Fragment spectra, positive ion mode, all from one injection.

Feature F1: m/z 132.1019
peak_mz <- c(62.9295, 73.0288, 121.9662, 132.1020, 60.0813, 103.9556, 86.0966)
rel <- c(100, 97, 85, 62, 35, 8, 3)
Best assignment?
Likely formula C6H14NO2 ([M]+, ion C6H14NO2+). Elutes at 11.7 min.

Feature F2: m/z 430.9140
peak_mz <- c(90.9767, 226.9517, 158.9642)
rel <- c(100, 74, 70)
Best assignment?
Likely salt cluster ion: C6H6O12Na7+. Elutes at 11.5 min.

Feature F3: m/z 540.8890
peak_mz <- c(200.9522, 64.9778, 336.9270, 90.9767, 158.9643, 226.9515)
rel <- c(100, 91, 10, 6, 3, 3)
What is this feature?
Reads as inorganic or metal-containing ion. Elutes at 11.8 min.

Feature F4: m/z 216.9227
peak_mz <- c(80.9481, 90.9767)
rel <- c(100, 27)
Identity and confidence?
Likely salt cluster ion: C2H2O4ClNa4+. Elutes at 11.8 min.

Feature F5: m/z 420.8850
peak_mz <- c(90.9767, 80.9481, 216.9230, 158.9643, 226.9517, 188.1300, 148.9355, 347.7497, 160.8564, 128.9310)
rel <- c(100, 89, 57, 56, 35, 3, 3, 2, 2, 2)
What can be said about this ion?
Reads as inorganic or metal-containing ion. Elutes at 11.8 min.

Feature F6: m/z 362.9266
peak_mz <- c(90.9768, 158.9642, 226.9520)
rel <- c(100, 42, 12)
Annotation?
Likely salt cluster ion: C5H5O10Na6+. Elutes at 11.5 min.

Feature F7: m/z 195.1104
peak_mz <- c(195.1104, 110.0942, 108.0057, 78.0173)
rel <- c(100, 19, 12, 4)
ion <- c("C8H16N2NaO2+ precursor", "C5H13NNa+ (C3H3NO2 lost)", "C3H3NNaO2+ (C5H13N lost)", NA)
Annotation?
Likely formula C8H16N2O2 ([M+Na]+, ion C8H16N2NaO2+). Elutes at 11.7 min.

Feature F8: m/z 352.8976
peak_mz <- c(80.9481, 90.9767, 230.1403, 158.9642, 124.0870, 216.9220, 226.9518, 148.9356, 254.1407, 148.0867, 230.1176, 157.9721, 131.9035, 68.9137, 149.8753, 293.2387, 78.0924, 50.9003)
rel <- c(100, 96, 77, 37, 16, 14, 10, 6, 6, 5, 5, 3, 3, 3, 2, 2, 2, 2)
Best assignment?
Reads as inorganic or metal-containing ion. Elutes at 11.8 min.

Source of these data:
Source given for the study: environmental samples
MS platform: Q Exactive
Preparation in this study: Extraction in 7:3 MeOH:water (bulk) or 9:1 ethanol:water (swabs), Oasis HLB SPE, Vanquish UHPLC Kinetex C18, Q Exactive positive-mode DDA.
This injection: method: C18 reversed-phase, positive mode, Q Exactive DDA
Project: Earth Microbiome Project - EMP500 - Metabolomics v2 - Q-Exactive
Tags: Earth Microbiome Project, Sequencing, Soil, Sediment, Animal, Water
